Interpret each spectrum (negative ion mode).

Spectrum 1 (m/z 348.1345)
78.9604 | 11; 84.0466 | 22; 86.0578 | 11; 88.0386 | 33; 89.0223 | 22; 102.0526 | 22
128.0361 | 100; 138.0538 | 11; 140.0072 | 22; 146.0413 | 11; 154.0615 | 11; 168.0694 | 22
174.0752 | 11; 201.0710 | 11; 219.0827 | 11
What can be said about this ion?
Losses from the precursor: C6H12O6 to 168.0694. By mass alone: 84.0466 C4H6NO-. No formula scored well. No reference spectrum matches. Elutes at 6.4 min.

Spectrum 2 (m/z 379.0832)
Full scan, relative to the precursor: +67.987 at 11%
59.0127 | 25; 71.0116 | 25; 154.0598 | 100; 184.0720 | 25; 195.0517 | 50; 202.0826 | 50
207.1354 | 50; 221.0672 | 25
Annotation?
By mass alone: 59.0127 C2H3O2-. No formula scored well. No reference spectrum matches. Elutes at 6.5 min.

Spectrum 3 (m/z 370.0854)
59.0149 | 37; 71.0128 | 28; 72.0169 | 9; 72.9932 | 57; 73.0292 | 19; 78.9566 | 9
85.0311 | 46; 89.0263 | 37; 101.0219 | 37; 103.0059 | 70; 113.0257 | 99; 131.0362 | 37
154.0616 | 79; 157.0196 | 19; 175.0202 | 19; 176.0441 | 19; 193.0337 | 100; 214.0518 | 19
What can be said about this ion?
By mass alone: 73.0292 C3H5O2-, 72.9932 C2HO3-, 71.0128 C3H3O2-, 59.0149 C2H3O2-. No formula scored well. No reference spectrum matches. Elutes at 6.5 min.

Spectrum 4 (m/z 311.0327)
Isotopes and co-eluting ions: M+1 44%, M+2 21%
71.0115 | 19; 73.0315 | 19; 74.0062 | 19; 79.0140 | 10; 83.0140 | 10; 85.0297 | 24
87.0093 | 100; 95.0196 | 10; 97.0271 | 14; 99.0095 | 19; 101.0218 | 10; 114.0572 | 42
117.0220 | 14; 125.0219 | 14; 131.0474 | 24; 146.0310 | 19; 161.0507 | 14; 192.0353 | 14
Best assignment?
By mass alone: 99.0095 C4H3O3-, 87.0093 C3H3O3-, 85.0297 C4H5O2-, 83.0140 C4H3O2-. No formula scored well. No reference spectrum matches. Elutes at 6.4 min.

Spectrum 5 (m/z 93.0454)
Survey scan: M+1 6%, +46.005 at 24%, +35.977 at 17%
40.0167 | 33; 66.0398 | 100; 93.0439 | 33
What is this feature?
Composition C5H5N2-; not identified further. A better scan would help confirm this. Some main peaks are unassigned, so the spectrum may be mixed. Elutes at 6.4 min.

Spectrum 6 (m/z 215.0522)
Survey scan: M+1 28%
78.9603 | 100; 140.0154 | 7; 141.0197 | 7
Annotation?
Composition C5H13NO6P-; not identified further. What was isolated is the M+1 isotope of that ion. Elutes at 6.4 min.

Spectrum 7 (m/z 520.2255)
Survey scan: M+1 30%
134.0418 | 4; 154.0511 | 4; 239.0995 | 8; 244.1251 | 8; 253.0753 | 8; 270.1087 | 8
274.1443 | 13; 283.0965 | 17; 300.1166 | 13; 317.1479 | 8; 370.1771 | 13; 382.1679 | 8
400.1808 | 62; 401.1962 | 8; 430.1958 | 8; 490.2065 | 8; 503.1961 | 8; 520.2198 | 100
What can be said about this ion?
Losses from the precursor: NH3 to 503.1961, C8H13NO5 to 317.1479. Tentative formulas, best first: C27H33F3N3O2S- (97% of fragment height). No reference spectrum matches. Elutes at 6.5 min.

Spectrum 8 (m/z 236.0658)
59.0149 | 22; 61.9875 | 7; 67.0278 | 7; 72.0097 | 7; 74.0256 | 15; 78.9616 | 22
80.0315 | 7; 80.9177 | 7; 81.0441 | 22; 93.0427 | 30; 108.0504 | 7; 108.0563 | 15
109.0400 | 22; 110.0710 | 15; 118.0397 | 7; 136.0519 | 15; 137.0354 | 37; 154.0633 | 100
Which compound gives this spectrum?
By mass alone: 74.0256 C2H4NO2-, 72.0097 C2H2NO2-, 59.0149 C2H3O2-. No formula scored well. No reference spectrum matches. Elutes at 6.5 min.

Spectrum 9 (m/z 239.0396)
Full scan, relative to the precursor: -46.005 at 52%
59.0149 | 100 "C2H3O2-"; 61.9908 | 25; 71.0128 | 12 "C3H3O2-"; 72.0097 | 5; 80.0378 | 4; 81.0441 | 4
85.0285 | 4; 87.0080 | 29 "C3H3O3-"; 93.0467 | 25; 99.0110 | 5; 108.0592 | 4; 110.0710 | 8
117.0191 | 4; 125.0236 | 7 "C6H5O3-"; 137.0338 | 14; 154.0650 | 52; 161.0455 | 18 "C6H9O5- loss of CH2O4"; 179.0566 | 11
Annotation?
Tentative composition C7H11O9-. Another ion of the same compound would help confirm this. (p = 0.82). Elutes at 6.5 min.

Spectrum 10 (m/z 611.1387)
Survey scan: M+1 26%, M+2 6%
78.9591 | 14 "O3P-"; 133.0139 | 14 "C4H5O5-"; 134.0466 | 55; 150.0417 | 69; 154.0579 | 14; 210.9974 | 41
214.0516 | 28 "C12H8NO3-"; 269.0173 | 28; 328.0422 | 41; 343.0784 | 14; 344.0316 | 55; 367.0958 | 100
367.1174 | 55; 368.1115 | 28; 374.0610 | 14; 374.0854 | 14; 460.0863 | 28; 476.0733 | 92
What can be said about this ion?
Tentatively Nc1nc2c(ncn2C2OC(CO)C(O)C2OP(=O)(O)OCC2OC(n3cnc4c(N)ncnc43)C(O)C2O)c(=O)[nH]1 or a related isomer (C20H25N10O11P, [M-H]-). Class: Purine nucleotides. (p = 0.50). Elutes at 6.4 min.
Possible structures for C20H25N10O11P [M-H]- (probability): Nc1nc2c(ncn2C2OC(CO)C(OP(=O)(O)OCC3OC(n4cnc5c(N)ncnc54)C(O)C3O)C2O)c(=O)[nH]1, p=0.24; Nc1nc2c(ncn2C2OC(COP(=O)(O)OC3C(CO)OC(n4cnc5c(N)ncnc54)C3O)C(O)C2O)c(=O)[nH]1, p=0.17; Nc1nc2c(ncn2C2OC(CO)C(O)C2OP(=O)(O)OCC2OC(n3cnc4c(N)ncnc43)C(O)C2O)c(=O)[nH]1, p=0.15; Nc1nc2c(ncn2C2OC(COP(=O)(O)OCC3OC(n4cnc5c(N)ncnc54)C(O)C3O)C(O)C2O)c(=O)[nH]1, p=0.04; something else, p=0.40

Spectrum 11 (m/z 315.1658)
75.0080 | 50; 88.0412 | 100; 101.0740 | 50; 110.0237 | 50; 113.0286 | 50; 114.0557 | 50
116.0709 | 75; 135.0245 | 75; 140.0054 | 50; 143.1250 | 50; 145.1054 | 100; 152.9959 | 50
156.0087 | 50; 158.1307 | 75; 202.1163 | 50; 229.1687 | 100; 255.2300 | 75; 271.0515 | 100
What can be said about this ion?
By mass alone: 116.0709 C5H10NO2-, 114.0557 C5H8NO2-, 88.0412 C3H6NO2-, 75.0080 C2H3O3-. No formula scored well. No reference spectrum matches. Elutes at 6.4 min.

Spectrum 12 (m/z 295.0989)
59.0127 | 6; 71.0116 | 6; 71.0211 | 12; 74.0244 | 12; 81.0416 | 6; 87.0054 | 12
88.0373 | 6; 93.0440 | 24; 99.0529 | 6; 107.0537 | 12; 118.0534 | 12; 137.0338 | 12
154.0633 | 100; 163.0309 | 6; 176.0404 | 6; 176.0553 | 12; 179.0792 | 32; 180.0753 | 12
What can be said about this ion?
By mass alone: 74.0244 C2H4NO2-, 59.0127 C2H3O2-. No formula scored well. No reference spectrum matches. Elutes at 6.5 min.

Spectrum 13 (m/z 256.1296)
93.0454 | 100 "C5H5N2-"; 137.0288 | 50; 154.0668 | 100; 155.0608 | 50 "C10H7N2-"; 156.1141 | 50 "C7H14N3O-"; 212.1340 | 50
Identity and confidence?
Tentative composition C11H18N3O4-. Another ion of the same compound would help confirm this. (p = 0.81) The spectrum may be mixed. Elutes at 6.5 min.

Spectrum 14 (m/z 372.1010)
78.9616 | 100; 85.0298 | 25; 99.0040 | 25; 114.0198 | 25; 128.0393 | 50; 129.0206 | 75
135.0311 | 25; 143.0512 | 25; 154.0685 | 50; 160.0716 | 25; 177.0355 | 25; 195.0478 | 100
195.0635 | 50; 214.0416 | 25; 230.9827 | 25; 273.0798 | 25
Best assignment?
By mass alone: 114.0198 C4H4NO3-, 85.0298 C4H5O2-. No formula scored well. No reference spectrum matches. The spectrum may be mixed. Elutes at 6.5 min.

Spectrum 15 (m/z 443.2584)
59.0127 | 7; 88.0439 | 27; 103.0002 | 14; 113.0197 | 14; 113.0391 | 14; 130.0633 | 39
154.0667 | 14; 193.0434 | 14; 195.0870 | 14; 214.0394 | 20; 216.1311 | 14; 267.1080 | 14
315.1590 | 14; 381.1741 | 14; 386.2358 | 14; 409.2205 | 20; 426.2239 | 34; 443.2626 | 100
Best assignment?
By mass alone: 59.0127 C2H3O2-. No formula scored well. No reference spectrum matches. Elutes at 6.4 min.

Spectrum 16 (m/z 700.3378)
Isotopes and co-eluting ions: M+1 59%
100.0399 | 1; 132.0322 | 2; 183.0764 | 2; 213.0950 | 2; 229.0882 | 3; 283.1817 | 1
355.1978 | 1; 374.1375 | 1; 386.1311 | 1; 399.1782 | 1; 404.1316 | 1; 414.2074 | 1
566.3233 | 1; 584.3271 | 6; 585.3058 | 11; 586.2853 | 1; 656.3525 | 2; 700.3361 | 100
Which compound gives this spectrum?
By mass alone: 100.0399 C4H6NO2-. No formula scored well. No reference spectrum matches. Elutes at 6.4 min.

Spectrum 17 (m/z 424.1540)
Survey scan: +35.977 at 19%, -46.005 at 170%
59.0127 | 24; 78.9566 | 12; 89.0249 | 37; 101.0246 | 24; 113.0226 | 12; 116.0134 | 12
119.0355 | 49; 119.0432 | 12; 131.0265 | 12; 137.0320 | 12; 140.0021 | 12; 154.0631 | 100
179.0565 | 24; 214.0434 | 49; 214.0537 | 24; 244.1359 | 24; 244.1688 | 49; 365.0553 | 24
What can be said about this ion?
By mass alone: 101.0246 C4H5O3-, 89.0249 C3H5O3-, 59.0127 C2H3O2-. Tentative formulas, best first: C19H26N3O6S- (84% of fragment height). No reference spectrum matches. Elutes at 6.4 min.

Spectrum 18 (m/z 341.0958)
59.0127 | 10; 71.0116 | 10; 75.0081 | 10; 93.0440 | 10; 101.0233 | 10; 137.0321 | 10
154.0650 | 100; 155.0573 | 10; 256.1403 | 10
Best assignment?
By mass alone: 75.0081 C2H3O3-, 59.0127 C2H3O2-. No formula scored well. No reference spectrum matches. Elutes at 6.5 min.

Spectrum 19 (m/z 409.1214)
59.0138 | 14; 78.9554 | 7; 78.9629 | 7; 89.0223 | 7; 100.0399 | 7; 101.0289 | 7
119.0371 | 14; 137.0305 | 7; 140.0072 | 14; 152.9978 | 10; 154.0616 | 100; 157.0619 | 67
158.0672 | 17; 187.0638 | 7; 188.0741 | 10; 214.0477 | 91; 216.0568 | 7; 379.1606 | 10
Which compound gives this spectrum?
By mass alone: 100.0399 C4H6NO2-, 59.0138 C2H3O2-. No formula scored well. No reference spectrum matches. The spectrum may be mixed. Elutes at 6.5 min.

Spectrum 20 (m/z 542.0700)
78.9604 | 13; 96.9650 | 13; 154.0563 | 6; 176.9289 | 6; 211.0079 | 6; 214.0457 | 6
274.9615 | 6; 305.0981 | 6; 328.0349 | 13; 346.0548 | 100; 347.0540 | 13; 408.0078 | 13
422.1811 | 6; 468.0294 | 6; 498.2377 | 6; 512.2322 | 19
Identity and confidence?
Composition C15H22N5O13P2-; not identified further. Elutes at 6.5 min.

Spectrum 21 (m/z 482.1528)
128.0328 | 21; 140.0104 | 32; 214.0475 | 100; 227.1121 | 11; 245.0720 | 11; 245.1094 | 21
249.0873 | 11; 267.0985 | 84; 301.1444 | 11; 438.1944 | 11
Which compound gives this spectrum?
No formula scored well. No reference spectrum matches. Elutes at 6.4 min.

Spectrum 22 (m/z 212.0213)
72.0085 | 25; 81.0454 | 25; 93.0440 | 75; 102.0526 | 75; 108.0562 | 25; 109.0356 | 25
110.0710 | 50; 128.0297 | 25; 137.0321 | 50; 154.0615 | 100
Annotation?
By mass alone: 81.0454 C4H5N2-, 72.0085 C2H2NO2-. No formula scored well. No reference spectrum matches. Elutes at 6.5 min.

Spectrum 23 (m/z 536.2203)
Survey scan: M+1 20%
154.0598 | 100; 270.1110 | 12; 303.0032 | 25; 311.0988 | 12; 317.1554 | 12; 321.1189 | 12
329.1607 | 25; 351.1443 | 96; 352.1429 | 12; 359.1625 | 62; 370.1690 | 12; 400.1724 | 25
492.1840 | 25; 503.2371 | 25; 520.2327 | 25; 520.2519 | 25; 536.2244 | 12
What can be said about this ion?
Tentative formulas, best first: C27H33F3N3O3S- (88% of fragment height). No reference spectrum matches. Elutes at 6.5 min.

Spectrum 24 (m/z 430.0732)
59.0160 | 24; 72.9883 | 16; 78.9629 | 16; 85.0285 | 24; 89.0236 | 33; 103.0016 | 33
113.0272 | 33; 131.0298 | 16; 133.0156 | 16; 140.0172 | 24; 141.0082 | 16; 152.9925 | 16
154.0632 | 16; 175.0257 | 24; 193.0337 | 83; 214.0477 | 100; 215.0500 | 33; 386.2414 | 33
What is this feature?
By mass alone: 89.0236 C3H5O3-. No formula scored well. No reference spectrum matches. Elutes at 6.4 min.

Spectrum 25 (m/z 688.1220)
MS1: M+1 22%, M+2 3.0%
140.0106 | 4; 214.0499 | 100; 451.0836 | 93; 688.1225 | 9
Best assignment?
Tentative formulas, best first: C34H27NO13P- (94% of fragment height). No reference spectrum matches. Elutes at 6.4 min.

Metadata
Organism: Homo sapiens
MS platform: ABI Sciex 6600 TripleTOF
This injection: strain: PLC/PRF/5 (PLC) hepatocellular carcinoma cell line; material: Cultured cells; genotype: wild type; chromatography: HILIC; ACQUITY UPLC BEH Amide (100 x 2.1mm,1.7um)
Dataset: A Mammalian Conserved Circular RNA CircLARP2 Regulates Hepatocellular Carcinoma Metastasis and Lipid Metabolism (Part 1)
